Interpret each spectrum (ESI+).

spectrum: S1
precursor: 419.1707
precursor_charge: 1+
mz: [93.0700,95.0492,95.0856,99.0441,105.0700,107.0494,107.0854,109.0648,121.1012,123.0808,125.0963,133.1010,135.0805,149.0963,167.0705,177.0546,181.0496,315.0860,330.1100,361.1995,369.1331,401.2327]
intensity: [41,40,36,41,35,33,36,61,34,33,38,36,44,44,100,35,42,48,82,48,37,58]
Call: Tentatively syringaresinol, COc1cc(C2OCC3C(c4cc(OC)c(O)c(OC)c4)OCC23)cc(OC)c1O (C22H26O8, [M+H]+). A better scan would help confirm this. Retention time: 219 s.
Peaks: 93.0700: C7H9+; 95.0492: C6H7O+; 95.0856: C7H11+; 99.0441: C5H7O2+; 105.0700: C8H9+; 107.0494: C7H7O+; 107.0854: C8H11+; 109.0648: C7H9O+; 121.1012: C9H13+; 123.0808: C8H11O+; 125.0963: C8H13O+; 133.1010: C10H13+; 135.0805: C9H11O+; 149.0963: C10H13O+; 167.0705: C9H11O3+; 177.0546: C10H9O3+; 181.0496: C9H9O4+; 315.0860: C17H15O6+; 330.1100: C18H18O6+•; 369.1331: C21H21O6+ (loss of CH6O2)
Candidates for C22H26O8 [M+H]+, with the chance of each: 0.54 syringaresinol, COc1cc(C2OCC3C(c4cc(OC)c(O)c(OC)c4)OCC23)cc(OC)c1O; 0.46 none of these

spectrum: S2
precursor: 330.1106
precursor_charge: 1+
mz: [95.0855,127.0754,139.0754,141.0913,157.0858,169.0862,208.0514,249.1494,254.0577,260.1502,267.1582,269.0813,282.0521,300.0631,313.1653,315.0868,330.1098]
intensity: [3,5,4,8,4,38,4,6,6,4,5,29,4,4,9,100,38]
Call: Likely metal adduct ion. Retention time: 220 s.

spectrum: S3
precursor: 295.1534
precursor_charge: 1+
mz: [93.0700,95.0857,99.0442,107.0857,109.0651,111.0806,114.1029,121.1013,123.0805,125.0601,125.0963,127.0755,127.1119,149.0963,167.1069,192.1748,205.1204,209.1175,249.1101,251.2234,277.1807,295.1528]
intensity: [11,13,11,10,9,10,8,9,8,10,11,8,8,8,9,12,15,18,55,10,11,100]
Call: Losses from the precursor: C6H10O4 to 149.0963. Low-mass fragments fit 149.0963 C10H13O+, 127.1119 C8H15O+, 127.0755 C7H11O2+, 125.0963 C8H13O+, 125.0601 C7H9O2+, 123.0805 C8H11O+, 121.1013 C9H13+, 114.1029 C5H12N3+, 111.0806 C7H11O+, 109.0651 C7H9O+, 107.0857 C8H11+, 99.0442 C5H7O2+, 95.0857 C7H11+, 93.0700 C7H9+. Retention time: 221 s.

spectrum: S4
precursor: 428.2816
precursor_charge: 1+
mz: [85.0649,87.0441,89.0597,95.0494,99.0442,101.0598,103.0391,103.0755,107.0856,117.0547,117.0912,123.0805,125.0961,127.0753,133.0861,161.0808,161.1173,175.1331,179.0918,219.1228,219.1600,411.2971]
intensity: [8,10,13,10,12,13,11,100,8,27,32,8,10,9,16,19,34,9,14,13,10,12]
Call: Low-mass fragments fit 161.1173 C8H17O3+, 133.0861 C6H13O3+, 127.0753 C7H11O2+, 125.0961 C8H13O+, 123.0805 C8H11O+, 117.0912 C6H13O2+, 117.0547 C5H9O3+, 107.0856 C8H11+, 103.0755 C5H11O2+, 103.0391 C4H7O3+, 101.0598 C5H9O2+, 99.0442 C5H7O2+, 95.0494 C6H7O+, 89.0597 C4H9O2+, 87.0441 C4H7O2+, 85.0649 C5H9O+. Commonly read as 133.0861 (polyethylene glycol unit), though other structures fit. Retention time: 222 s.

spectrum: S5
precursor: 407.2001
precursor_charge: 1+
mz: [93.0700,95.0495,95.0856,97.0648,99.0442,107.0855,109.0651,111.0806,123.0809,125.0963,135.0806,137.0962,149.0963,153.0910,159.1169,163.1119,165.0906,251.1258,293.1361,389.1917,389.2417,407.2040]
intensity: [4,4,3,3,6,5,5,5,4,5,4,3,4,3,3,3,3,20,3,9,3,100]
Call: Low-mass fragments fit 163.1119 C11H15O+, 159.1169 C12H15+, 149.0963 C10H13O+, 137.0962 C9H13O+, 135.0806 C9H11O+, 125.0963 C8H13O+, 123.0809 C8H11O+, 111.0806 C7H11O+, 109.0651 C7H9O+, 107.0855 C8H11+, 99.0442 C5H7O2+, 97.0648 C6H9O+, 95.0856 C7H11+, 95.0495 C6H7O+, 93.0700 C7H9+. Retention time: 224 s.

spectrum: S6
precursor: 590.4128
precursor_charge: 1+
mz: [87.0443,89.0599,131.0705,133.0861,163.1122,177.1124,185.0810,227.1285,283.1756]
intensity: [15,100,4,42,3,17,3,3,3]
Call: Likely formula C27H56O12 ([M+NH4]+, ion C27H60NO12+). Class: Organooxygen compounds. Retention time: 224 s.
Peaks: 87.0443: C4H7O2+; 89.0599: C4H9O2+; 131.0705: C6H11O3+; 133.0861: C6H13O3+; 177.1124: C8H17O4+
Candidates for C27H56O12 [M+NH4]+, with the chance of each: 0.13 CC(CO)OCC(C)OCC(C)OCC(C)OCC(C)OCCOCCOCCOCCOCCOCCO (in silico); 0.07 CCC(C)COCCOCCOCCOCCOCCOCCOCCOCCOCCOCCOCCO; 0.03 CCCCCOCCOCCOCCOCCOCCOCCOCCOCCOCCOCCOCCO; 0.77 none of these

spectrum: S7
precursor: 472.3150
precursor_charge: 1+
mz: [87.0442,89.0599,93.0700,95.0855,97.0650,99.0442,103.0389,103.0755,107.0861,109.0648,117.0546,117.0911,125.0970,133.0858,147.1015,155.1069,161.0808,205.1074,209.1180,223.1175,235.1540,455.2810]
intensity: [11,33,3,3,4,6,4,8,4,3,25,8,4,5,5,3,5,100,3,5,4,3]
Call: Low-mass fragments fit 133.0858 C6H13O3+, 117.0911 C6H13O2+, 117.0546 C5H9O3+, 103.0755 C5H11O2+, 99.0442 C5H7O2+, 89.0599 C4H9O2+, 87.0442 C4H7O2+. Commonly read as 89.0599 (polyethylene glycol unit), though other structures fit. Retention time: 225 s.

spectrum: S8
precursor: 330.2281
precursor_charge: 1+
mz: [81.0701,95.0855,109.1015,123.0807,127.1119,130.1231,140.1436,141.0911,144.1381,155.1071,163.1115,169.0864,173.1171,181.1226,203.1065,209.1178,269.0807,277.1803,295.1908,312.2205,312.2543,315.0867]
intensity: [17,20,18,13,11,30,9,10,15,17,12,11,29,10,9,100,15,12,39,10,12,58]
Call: Tentative composition C17H32NO5+. Retention time: 228 s.
Peaks: 81.0701: C6H9+; 95.0855: C7H11+; 109.1015: C8H13+; 123.0807: C8H11O+; 127.1119: C8H15O+; 141.0911: C8H13O2+; 155.1071: C9H15O2+; 163.1115: C11H15O+; 169.0864: C9H13O3+; 173.1171: C9H17O3+; 181.1226: C11H17O2+; 277.1803: C17H25O3+ (loss of 2 H2O + NH3); 295.1908: C17H27O4+ (loss of H2O + NH3)

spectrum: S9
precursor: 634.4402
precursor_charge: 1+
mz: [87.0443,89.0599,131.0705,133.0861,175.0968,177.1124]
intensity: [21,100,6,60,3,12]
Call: Tentative composition C29H64NO13+. Retention time: 228 s.
Peaks: 87.0443: C4H7O2+; 89.0599: C4H9O2+; 131.0705: C6H11O3+; 133.0861: C6H13O3+; 177.1124: C8H17O4+
Candidates for C29H60O13 [M+NH4]+, with the chance of each: 0.13 CC(CO)OCC(C)OCC(C)OCC(C)OCC(C)OCCOCCOCCOCCOCCOCCOCCO (in silico); 0.04 CCC(C)COCCOCCOCCOCCOCCOCCOCCOCCOCCOCCOCCOCCO; 0.83 none of these

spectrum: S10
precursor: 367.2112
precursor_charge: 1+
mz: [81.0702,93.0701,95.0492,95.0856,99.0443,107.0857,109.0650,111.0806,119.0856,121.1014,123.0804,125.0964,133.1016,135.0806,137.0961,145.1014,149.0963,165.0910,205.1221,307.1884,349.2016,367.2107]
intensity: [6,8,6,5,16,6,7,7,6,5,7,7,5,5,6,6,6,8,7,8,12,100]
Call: Tentative composition C20H31O6+. Retention time: 230 s.
Peaks: 81.0702: C6H9+; 93.0701: C7H9+; 95.0492: C6H7O+; 95.0856: C7H11+; 99.0443: C5H7O2+; 107.0857: C8H11+; 109.0650: C7H9O+; 111.0806: C7H11O+; 119.0856: C9H11+; 121.1014: C9H13+; 123.0804: C8H11O+; 125.0964: C8H13O+; 133.1016: C10H13+; 135.0806: C9H11O+; 137.0961: C9H13O+; 145.1014: C11H13+; 149.0963: C10H13O+; 165.0910: C10H13O2+; 205.1221: C13H17O2+; 349.2016: C20H29O5+ (loss of H2O); 367.2107: C20H31O6+ (precursor)

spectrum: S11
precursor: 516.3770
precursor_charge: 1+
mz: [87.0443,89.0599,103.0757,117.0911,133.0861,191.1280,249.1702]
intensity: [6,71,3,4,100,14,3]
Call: Tentative composition C24H54NO10+. Class: Organooxygen compounds. Retention time: 232 s.
Peaks: 87.0443: C4H7O2+; 89.0599: C4H9O2+; 133.0861: C6H13O3+; 191.1280: C9H19O4+
Candidates for C24H50O10 [M+NH4]+, with the chance of each: 0.15 CC(CO)OCC(C)OCC(C)OCC(C)OCC(C)OCC(C)OCCOCCOCCO (in silico); 0.85 none of these

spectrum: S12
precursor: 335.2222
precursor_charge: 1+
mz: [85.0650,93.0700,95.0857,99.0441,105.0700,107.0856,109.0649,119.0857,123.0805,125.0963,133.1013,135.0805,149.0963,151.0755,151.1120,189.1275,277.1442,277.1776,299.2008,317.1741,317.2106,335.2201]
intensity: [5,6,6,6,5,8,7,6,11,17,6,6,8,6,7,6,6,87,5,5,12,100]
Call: Losses from the precursor: H2O to 317.2106. Low-mass fragments fit 151.1120 C10H15O+, 149.0963 C10H13O+, 135.0805 C9H11O+, 133.1013 C10H13+, 125.0963 C8H13O+, 123.0805 C8H11O+, 119.0857 C9H11+, 109.0649 C7H9O+, 107.0856 C8H11+, 105.0700 C8H9+, 99.0441 C5H7O2+, 95.0857 C7H11+, 93.0700 C7H9+, 85.0650 C5H9O+. Retention time: 233 s.

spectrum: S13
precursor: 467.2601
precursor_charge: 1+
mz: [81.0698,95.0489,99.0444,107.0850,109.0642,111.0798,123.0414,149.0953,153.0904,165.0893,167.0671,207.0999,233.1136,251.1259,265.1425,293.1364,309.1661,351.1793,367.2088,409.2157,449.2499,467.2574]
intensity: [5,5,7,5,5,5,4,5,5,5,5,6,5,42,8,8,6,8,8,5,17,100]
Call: Losses from the precursor: H2O to 449.2499. Low-mass fragments fit 99.0444 C5H7O2+, 95.0489 C6H7O+, 81.0698 C6H9+. Retention time: 234 s.

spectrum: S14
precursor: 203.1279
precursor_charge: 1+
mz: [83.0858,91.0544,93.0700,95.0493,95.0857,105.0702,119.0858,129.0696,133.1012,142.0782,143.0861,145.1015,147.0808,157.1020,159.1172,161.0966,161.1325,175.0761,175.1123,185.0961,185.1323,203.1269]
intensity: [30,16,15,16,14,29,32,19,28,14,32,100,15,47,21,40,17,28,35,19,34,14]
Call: Tentative composition C10H19O4+. A better scan would help confirm this. Retention time: 234 s.

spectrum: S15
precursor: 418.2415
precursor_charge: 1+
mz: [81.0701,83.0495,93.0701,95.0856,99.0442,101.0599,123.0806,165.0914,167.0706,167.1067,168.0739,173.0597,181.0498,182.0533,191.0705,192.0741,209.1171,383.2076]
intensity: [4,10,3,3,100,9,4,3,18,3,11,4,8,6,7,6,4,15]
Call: Low-mass fragments fit 101.0599 C5H9O2+, 99.0442 C5H7O2+, 83.0495 C5H7O+. Formula candidates: C18H37NNaO8+ (score 0.12, explains 76%). Retention time: 235 s.

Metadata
Source given for the study: Homo sapiens
MS platform: Q Exactive
Material: surface swab
Extract: ethanol
Setting: house
Title: Homechem LCMS data
Tags: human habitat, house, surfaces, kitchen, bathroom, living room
